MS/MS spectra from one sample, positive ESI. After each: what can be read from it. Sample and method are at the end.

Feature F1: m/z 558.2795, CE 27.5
72.0814 = 1290 [C4H10N+]
91.0546 = 3069 [C7H7+]
112.1122 = 570 [C7H14N+]
119.0492 = 5229 [C8H7O+]
146.1648 = 470 [C7H20N3+]
147.0438 = 4641 [C9H7O2+]
175.0387 = 9380 [C10H7O3+]
207.0649 = 10000 [C11H11O4+]
264.1229 = 3259 [C14H18NO4+]
278.1384 = 610 [C15H20NO4+]
335.1961 = 500 [C18H27N2O4+]
352.2224 = 4360 [C18H30N3O4+]
541.2535 = 1190 [C29H37N2O8+]
558.2805 = 7461 [precursor]
What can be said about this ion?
Tentatively N(1),N(8)-bis(sinapoyl)-spermidine, COc1cc(C=CC(=O)NCCCCNCCCNC(=O)C=Cc2cc(OC)c(O)c(OC)c2)cc(OC)c1O (C29H39N3O8, [M+H]+).
Candidates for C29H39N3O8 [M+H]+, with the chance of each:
  N(1),N(8)-bis(sinapoyl)-spermidine, COc1cc(C=CC(=O)NCCCCNCCCNC(=O)C=Cc2cc(OC)c(O)c(OC)c2)cc(OC)c1O, p=0.51
  COc1cc(C=CC(=O)NCCCCN(CCCN)C(=O)C=Cc2cc(OC)c(O)c(OC)c2)cc(OC)c1O, p=0.11
  COc1cc(C=CC(=O)NCCCN(CCCCN)C(=O)C=Cc2cc(OC)c(O)c(OC)c2)cc(OC)c1O, p=0.09
  other, p=0.29

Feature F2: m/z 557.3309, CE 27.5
67.0549 = 3101 [C5H7+]
69.0342 = 3169 [C4H5O+]
69.0705 = 2800 [C5H9+]
81.0704 = 9419 [C6H9+]
85.0289 = 4319 [C4H5O2+]
93.0702 = 3000 [C7H9+]
95.0859 = 10000 [C7H11+]
107.0857 = 3149 [C8H11+]
109.1014 = 7119 [C8H13+]
123.1169 = 4199 [C9H15+]
127.0389 = 2529 [C6H7O3+]
149.1324 = 2710 [C11H17+]
273.1075 = 2620
291.2672 = 2561 [C20H35O+]
Best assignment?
C29H49O10+; most likely C29H48O10 as [M+H]+. No structure assigned.

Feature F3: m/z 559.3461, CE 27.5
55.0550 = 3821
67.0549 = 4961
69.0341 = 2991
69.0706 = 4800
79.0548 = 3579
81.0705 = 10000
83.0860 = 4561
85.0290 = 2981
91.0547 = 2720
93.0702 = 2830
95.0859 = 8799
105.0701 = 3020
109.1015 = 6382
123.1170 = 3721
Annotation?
Tentative formulas, best first: C29H51O10+ (79% of fragment height). The first would be C29H50O10 as [M+H]+. If C29H51O10+: fragments: 123.1170 C9H15+, 109.1015 C8H13+, 105.0701 C8H9+, 95.0859 C7H11+, 93.0702 C7H9+, 91.0547 C7H7+, 85.0290 C4H5O2+, 83.0860 C6H11+, 81.0705 C6H9+, 79.0548 C6H7+, 69.0706 C5H9+, 69.0341 C4H5O+, 67.0549 C5H7+, 55.0550 C4H7+.

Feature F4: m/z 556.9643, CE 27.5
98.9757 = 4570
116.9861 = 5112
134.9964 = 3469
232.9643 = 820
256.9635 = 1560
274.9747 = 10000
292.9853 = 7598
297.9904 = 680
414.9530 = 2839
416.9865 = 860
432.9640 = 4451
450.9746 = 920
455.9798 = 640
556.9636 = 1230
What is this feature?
Likely inorganic or metal-containing ion.

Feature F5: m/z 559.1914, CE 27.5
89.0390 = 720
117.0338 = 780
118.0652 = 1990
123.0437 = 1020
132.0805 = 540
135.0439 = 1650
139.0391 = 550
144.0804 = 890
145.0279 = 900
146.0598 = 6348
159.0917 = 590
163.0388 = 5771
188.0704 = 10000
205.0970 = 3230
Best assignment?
Tentative formulas, best first: C27H31N2O11+ (97% of fragment height). Small ions: 159.0917 C10H11N2+, 144.0804 C10H10N+, 139.0391 C7H7O3+, 132.0805 C9H10N+, 123.0437 C7H7O2+, 118.0652 C8H8N+, 89.0390 C7H5+.

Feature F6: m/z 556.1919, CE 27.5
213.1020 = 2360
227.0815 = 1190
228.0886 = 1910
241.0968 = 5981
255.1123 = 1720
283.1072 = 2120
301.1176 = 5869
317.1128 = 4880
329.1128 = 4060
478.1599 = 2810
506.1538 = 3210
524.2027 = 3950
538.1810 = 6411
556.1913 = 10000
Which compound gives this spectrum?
Tentative formulas, best first: C27H30N3O10+ (97% of fragment height). The first would be C27H29N3O10 as [M+H]+. If C27H30N3O10+: peaks explained: 538.1810 C27H28N3O9+, 506.1538 C26H24N3O8+, 478.1599 C25H24N3O7+, 329.1128 C17H17N2O5+, 317.1128 C16H17N2O5+, 301.1176 C16H17N2O4+, 283.1072 C16H15N2O3+, 255.1123 C15H15N2O2+, 241.0968 C14H13N2O2+, 227.0815 C13H11N2O2+, 213.1020 C13H13N2O+. Mass differences fit H2O to 538.1810.

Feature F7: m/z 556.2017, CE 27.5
67.0549 = 1080 [C5H7+]
85.0289 = 900 [C4H5O2+]
106.0290 = 2170 [C6H4NO+]
109.1014 = 3040 [C8H13+]
124.0393 = 10000 [C6H6NO2+]
137.0959 = 4670 [C9H13O+]
165.0909 = 2070 [C10H13O2+]
180.0653 = 1730 [C9H10NO3+]
198.0758 = 2380 [C9H12NO4+]
239.1274 = 1500 [C13H19O4+]
257.1378 = 1200 [C13H21O5+]
362.1595 = 1281 [C19H24NO6+]
380.1697 = 6812 [C19H26NO7+]
556.2020 = 850 [precursor]
Annotation?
Tentative composition C25H34NO13+.

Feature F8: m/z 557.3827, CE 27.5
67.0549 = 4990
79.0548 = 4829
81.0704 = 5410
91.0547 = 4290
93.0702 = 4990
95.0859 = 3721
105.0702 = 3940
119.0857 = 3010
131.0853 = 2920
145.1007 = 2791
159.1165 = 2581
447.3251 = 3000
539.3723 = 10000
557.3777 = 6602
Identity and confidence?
Mass differences fit H2O to 539.3723. Small ions: 159.1165 C12H15+, 145.1007 C11H13+, 131.0853 C10H11+, 119.0857 C9H11+, 105.0702 C8H9+, 95.0859 C7H11+, 93.0702 C7H9+, 91.0547 C7H7+, 81.0704 C6H9+, 79.0548 C6H7+. Often a marker: 91.0547 (benzyl or tropylium); isomers are possible.

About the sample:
Species named by the depositors: Dioscorea bulbifera
Mass spectrometer: Q Exactive
Study: Reference metabolome of Dioscorea bulbifera, several tissues, redundant spectra removed
